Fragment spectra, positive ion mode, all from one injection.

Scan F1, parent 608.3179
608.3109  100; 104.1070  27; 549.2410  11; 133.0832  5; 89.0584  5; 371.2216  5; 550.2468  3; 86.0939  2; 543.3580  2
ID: Neutral losses: C3H9N to 549.2410. By mass alone: 104.1070 C5H14NO+. Often a marker: 104.1070 (choline); isomers are possible. Eluted at 206 s.

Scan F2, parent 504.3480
445.2686  100 C21H43NaO6P+ loss of C3H9N; 104.1056  33; 504.3436  12 precursor; 307.2642  10; 446.2758  8; 86.0966  6 C5H12N+; 347.1935  5 C15H33NaO5P+ loss of C9H19NO; 333.1178  4; 430.2462  3
ID: A weak lead: LPC O-16:0, C24H52NO6P, [M+Na]+. A better scan would help confirm this. Estimated probability 0.55. Eluted at 231 s.

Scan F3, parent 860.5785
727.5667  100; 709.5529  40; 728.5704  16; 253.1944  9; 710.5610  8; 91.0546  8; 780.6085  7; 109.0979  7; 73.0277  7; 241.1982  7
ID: By mass alone: 91.0546 C7H7+, 73.0277 C3H5O2+. Eluted at 232 s.

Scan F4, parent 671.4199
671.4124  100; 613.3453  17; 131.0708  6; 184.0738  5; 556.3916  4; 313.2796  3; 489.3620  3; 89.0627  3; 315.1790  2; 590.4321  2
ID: Tentative composition C34H64KO10+. Another ion of the same compound would help confirm this. Eluted at 230 s.

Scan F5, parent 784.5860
309.2789  100 C20H37O2+; 89.0583  17; 784.5802  16 precursor; 83.0503  13; 310.2860  9; 712.5676  8; 767.5509  7 C40H79O13+ loss of NH3; 119.0851  5 C9H11+; 177.1100  5; 441.3514  4
ID: C40H82NO13+; most likely C40H78O13 as [M+NH4]+. No structure assigned. A better scan would help confirm this. Estimated probability 0.75. Eluted at 243 s.
Possible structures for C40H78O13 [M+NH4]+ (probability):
- CCCCCCCCC=CCCCCCCCC(=O)OCCOCCOCCOCCOCCOCCOCCOCCOCCOCCOCCO (in silico), p=0.15
- not listed, p=0.85

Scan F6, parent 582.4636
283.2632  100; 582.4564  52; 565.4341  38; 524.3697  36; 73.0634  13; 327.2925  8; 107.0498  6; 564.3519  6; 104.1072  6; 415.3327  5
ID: Neutral losses: NH3 to 565.4341. By mass alone: 107.0498 C7H7O+, 104.1072 C5H14NO+. Eluted at 249 s.

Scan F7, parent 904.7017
904.6953  100 precursor; 115.1121  89 C7H15O+; 173.1536  69 C10H21O2+; 101.0947  16; 189.1416  12; 887.6718  10; 60.0526  8; 323.2020  8 C22H27O2+; 175.1315  8 C9H19O3+; 347.2824  8
ID: Tentative composition C46H98NO15+. Estimated probability 0.66. Eluted at 215 s.
Possible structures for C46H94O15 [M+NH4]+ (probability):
- CCCCOCC(C)OCC(C)OCC(C)OCC(C)OCC(C)OCC(C)OCC(C)OCC(C)OCC(C)OCC(C)OCC(C)OCC(C)OCC(C)OCC(C)O, p=0.43
- CCCCOC(C)COC(C)COC(C)COC(C)COC(C)COC(C)COC(C)COC(C)COC(C)COC(C)COC(C)COC(C)COC(C)COC(C)CO, p=0.09
- not listed, p=0.48

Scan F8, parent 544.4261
91.0542  100 C7H7+; 85.1018  79 C6H13+; 71.0843  61; 89.0593  59; 131.0708  50 C6H11O3+; 60.0809  35 C3H10N+; 175.0941  30; 131.0831  30; 87.0454  24; 201.1432  17
ID: Tentative composition C30H58NO7+. Another ion of the same compound would help confirm this. Estimated probability 0.70. Eluted at 236 s.

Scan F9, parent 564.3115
146.9803  100; 505.2337  94 C25H39NaO7P+ loss of C3H9N; 564.3098  63 precursor; 86.0966  45 C5H12N+; 129.0539  35 C6H9O3+; 381.2385  31; 506.2350  24; 359.2596  24 C23H35O3+; 129.0693  22 C10H9+; 240.0971  21
ID: Tentative composition C28H48NNaO7P+. Class: Glycerophospholipids. Estimated probability 0.75. Eluted at 186 s.

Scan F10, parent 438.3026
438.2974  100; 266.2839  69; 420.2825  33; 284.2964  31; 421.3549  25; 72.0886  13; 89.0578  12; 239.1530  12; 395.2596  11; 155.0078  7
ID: Ion formula C21H45NO6P+; adduct and structure open. A better scan would help confirm this. Eluted at 233 s.

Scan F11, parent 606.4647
307.2635  100 C20H35O2+; 606.4564  38 precursor; 589.4331  26; 308.2669  4; 89.0579  4; 590.4371  3
ID: Tentative composition C30H65NNaO9+. Another ion of the same compound would help confirm this. Estimated probability 0.72. Eluted at 231 s.

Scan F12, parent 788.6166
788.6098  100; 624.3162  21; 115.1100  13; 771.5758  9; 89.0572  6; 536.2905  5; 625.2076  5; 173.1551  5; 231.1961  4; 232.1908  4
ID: Tentative composition C40H86NO13+. A better scan would help confirm this. Eluted at 205 s.

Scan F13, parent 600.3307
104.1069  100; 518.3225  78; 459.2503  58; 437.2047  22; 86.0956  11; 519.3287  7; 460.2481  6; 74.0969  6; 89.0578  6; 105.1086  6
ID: By mass alone: 104.1069 C5H14NO+, 86.0956 C5H12N+, 74.0969 C4H12N+. Often a marker: 104.1069 (choline); isomers are possible. Eluted at 215 s.

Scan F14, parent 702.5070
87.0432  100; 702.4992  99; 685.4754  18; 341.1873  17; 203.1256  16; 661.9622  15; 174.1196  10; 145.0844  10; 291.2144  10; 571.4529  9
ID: Neutral losses: NH3 to 685.4754. By mass alone: 87.0432 C4H7O2+. Eluted at 174 s.

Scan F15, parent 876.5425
184.0731  100 C5H15NO4P+; 876.5353  58 precursor; 817.4719  12; 227.1454  12; 547.1265  7; 226.1442  6 C12H20NO3+; 558.3543  5 C29H53NO7P+; 535.2880  4; 817.4321  4
ID: C48H79NO11P+; most likely C48H78NO11P as [M+H]+. No structure assigned. Estimated probability 0.72. Eluted at 237 s.
Possible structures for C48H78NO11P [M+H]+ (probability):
- CCC=CCC(O)C=CC=CC=CC(O)CC=CCC=CCCC(=O)OCC(COP(=O)([O-])OCC[N+](C)(C)C)OC(=O)CCCCCCCCc1oc(CCC)c(C)c1C, p=0.12
- CCC=CCC(O)C=CC=CCC=CC=CC(O)C=CCCCC(=O)OC(COC(=O)CCCCCCCCc1oc(CCC)c(C)c1C)COP(=O)([O-])OCC[N+](C)(C)C, p=0.08
- CCC=CCC(O)C=CC=CCC=CC=CC(O)C=CCCCC(=O)OCC(COP(=O)([O-])OCC[N+](C)(C)C)OC(=O)CCCCCCCCc1oc(CCC)c(C)c1C, p=0.04
- not listed, p=0.76

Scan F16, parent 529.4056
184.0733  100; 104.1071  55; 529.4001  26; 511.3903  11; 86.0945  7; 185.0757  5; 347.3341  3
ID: Neutral losses: H2O to 511.3903. By mass alone: 104.1071 C5H14NO+. Often a marker: 104.1071 (choline); isomers are possible. Eluted at 218 s.

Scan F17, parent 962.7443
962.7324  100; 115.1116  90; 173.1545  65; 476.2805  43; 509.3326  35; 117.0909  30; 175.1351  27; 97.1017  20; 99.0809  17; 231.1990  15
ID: By mass alone: 173.1545 C10H21O2+, 99.0809 C6H11O+, 97.1017 C7H13+. Eluted at 219 s.

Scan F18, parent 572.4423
572.4362  100 precursor; 555.4088  48 C28H59O10+ loss of NH3; 133.0856  29 C6H13O3+; 89.0596  26 C4H9O2+; 415.2504  19; 87.0432  17 C4H7O2+; 71.0859  17 C5H11+; 117.0913  11 C6H13O2+; 416.2560  9; 141.1620  7
ID: [M+NH4]+ of C28H58O10; a weak lead is CCCCCCCCCCOCCOCCOCCOCCOCCOCCOCCOCCOCCO or something close to it. Estimated probability 0.50. Eluted at 185 s.
Possible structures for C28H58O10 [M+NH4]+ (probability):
- CCCCCCCCCCOCCOCCOCCOCCOCCOCCOCCOCCOCCO, p=0.38
- not listed, p=0.62

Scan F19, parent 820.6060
820.5978  100 precursor; 89.0594  45 C4H9O2+; 87.0437  34 C4H7O2+; 803.5743  31 C40H83O15+ loss of NH3; 133.0859  29 C6H13O3+; 177.1123  29 C8H17O4+; 71.0856  28 C5H11+; 73.0659  28; 221.1350  22; 117.0907  21 C6H13O2+
ID: Tentative composition C40H86NO15+. Estimated probability 0.74. Eluted at 190 s.

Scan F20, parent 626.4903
283.2638  100 C18H35O2+; 626.4828  82 precursor; 609.4579  26 C32H65O10+ loss of NH3; 610.4582  9; 90.0635  9; 284.2656  7; 249.0275  5; 133.0842  5; 221.1367  4 C10H21O5+; 567.1677  4
ID: [M+NH4]+ of C32H64O10; probably CCCCCCCCCCCCCCCC(=O)OCCOCCOCCOCCOCCOCCOCCOCCO or a near isomer. Estimated probability 0.72. Eluted at 247 s.
Possible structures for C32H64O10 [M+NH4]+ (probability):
- CCCCCCCCCCCCCCCC(=O)OCCOCCOCCOCCOCCOCCOCCOCCO, p=0.72
- not listed, p=0.28

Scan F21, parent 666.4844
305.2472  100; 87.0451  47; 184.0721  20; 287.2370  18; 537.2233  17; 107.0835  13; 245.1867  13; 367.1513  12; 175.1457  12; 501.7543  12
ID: Unassigned. Eluted at 179 s.

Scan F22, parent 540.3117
481.2345  100 C23H39NaO7P+ loss of C3H9N; 104.1066  54 C5H14NO+; 540.3049  22 precursor; 71.0850  10 C5H11+; 89.0596  10; 133.0851  10; 482.2288  10 C22H38NNaO7P+ loss of C4H10; 104.9890  8; 209.1152  7 C10H18NaO3+; 135.0808  7 C9H11O+
ID: C26H48NNaO7P+; most likely C26H48NO7P as [M+Na]+. No structure assigned. Estimated probability 0.94. Eluted at 193 s.

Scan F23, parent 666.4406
666.4333  100 precursor; 184.0736  48 C5H15NO4P+; 86.0975  13
ID: Tentative composition C33H65NO10P+. Estimated probability 0.84. Eluted at 222 s.

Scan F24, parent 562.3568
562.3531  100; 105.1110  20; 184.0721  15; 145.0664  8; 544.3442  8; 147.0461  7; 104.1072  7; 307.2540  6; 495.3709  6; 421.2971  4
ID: Tentative composition C28H53NO8P+. A better scan would help confirm this. Eluted at 204 s.

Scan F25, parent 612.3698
553.2888  100 C27H47NaO8P+ loss of C3H9N; 104.1073  91 C5H14NO+; 612.3650  60 precursor; 86.0968  41 C5H12N+; 531.3181  10; 429.2927  10; 554.2960  9; 90.0609  4; 339.2912  4
ID: Probably PC 22:2, C30H56NO8P, as [M+Na]+. Estimated probability 0.86. Eluted at 227 s.

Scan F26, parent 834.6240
834.6165  100 precursor; 89.0594  56 C4H9O2+; 133.0852  38 C6H13O3+; 817.5865  33 C41H85O15+ loss of NH3; 177.1118  23 C8H17O4+; 85.1011  18 C6H13+; 71.0850  13 C5H11+; 87.0441  13 C4H7O2+; 315.2886  8 C19H39O3+; 117.0904  7 C6H13O2+
ID: [M+NH4]+ of C41H84O15; a weak lead is CCCCCCCCCCCCCOCCOCCOCCOCCOCCOCCOCCOCCOCCOCCOCCOCCOCCOCCO or something close to it. Estimated probability 0.50. Eluted at 201 s.
Possible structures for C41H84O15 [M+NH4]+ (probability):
- CCCCCCCCCCCCCOCCOCCOCCOCCOCCOCCOCCOCCOCCOCCOCCOCCOCCOCCO, p=0.37
- CC(C)CCCCCCCCCCOCCOCCOCCOCCOCCOCCOCCOCCOCCOCCOCCOCCOCCOCCO, p=0.05
- not listed, p=0.58

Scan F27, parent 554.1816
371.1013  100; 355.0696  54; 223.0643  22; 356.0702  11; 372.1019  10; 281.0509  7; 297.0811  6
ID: Reads as siloxane background ion. Estimated probability 0.95. Eluted at 239 s.

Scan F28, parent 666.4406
184.0734  100 C5H15NO4P+; 666.4345  18 precursor; 60.0794  14; 299.1477  7 C15H23O6+; 86.0984  7; 257.2506  5; 103.0394  4 C4H7O3+
ID: A weak lead: PC 25:1;O2, C33H64NO10P, [M+H]+. Estimated probability 0.67. Eluted at 222 s.

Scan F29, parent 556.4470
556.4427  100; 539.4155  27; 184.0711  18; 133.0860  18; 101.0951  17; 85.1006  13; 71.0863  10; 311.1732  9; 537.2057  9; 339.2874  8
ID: Neutral losses: NH3 to 539.4155. By mass alone: 85.1006 C6H13+, 71.0863 C5H11+. Eluted at 203 s.

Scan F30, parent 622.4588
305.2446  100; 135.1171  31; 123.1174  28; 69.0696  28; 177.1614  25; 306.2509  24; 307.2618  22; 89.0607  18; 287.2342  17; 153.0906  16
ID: By mass alone: 135.1171 C10H15+, 123.1174 C9H15+, 89.0607 C4H9O2+, 69.0696 C5H9+. Often a marker: 89.0607 (polyethylene glycol unit); isomers are possible. Eluted at 180 s.

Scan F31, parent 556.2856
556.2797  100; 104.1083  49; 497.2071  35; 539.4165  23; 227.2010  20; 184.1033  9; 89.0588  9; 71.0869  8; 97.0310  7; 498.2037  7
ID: Tentative composition C26H48KNO7P+. A better scan would help confirm this. Eluted at 192 s.

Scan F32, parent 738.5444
307.2627  100 C20H35O2+; 73.0635  24; 721.5070  12 C38H73O12+ loss of NH3; 117.0913  11 C6H13O2+; 587.4009  11 C28H59O12+ loss of C10H17N; 239.1607  11; 133.0831  8; 89.0599  8 C4H9O2+; 107.0859  8 C8H11+; 71.0498  7 C4H7O+
ID: [M+NH4]+ of C38H72O12; a weak lead is CCCCCC=CCC=CCCCCCCCC(=O)OCCOCCOCCOCCOCCOCCOCCOCCOCCOCCO or something close to it. A better scan would help confirm this. Estimated probability 0.66. Eluted at 225 s.
Possible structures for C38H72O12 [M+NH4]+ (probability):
- CCCCCC=CCC=CCCCCCCCC(=O)OCCOCCOCCOCCOCCOCCOCCOCCOCCOCCO, p=0.66
- not listed, p=0.34

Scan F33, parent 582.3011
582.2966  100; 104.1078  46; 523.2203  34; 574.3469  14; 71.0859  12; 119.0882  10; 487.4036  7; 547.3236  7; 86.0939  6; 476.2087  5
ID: Neutral losses: C3H9N to 523.2203. By mass alone: 104.1078 C5H14NO+, 71.0859 C5H11+. Often a marker: 104.1078 (choline); isomers are possible. Eluted at 201 s.

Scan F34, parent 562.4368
307.2632  100 C20H35O2+; 545.4035  49 C30H57O8+ loss of NH3; 562.4301  37 precursor; 133.0841  15; 89.0594  12; 96.0866  11; 308.2692  10; 109.0979  10; 546.4071  8; 237.1803  6
ID: [M+NH4]+ of C30H56O8; a weak lead is CCCCCC=CCC=CCCCCCCCC(=O)OCCOCCOCCOCCOCCOCCO or something close to it. Estimated probability 0.61. Eluted at 234 s.
Possible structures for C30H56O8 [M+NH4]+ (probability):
- CCCCCC=CCC=CCCCCCCCC(=O)OCCOCCOCCOCCOCCOCCO, p=0.61
- not listed, p=0.39

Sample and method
Mass spectrometer: 6560 Q-TOF LC/MS
Study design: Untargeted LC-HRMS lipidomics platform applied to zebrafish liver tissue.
Sample: run type: pooled QC
Dataset: Lipidomics of zebrafish liver tissues
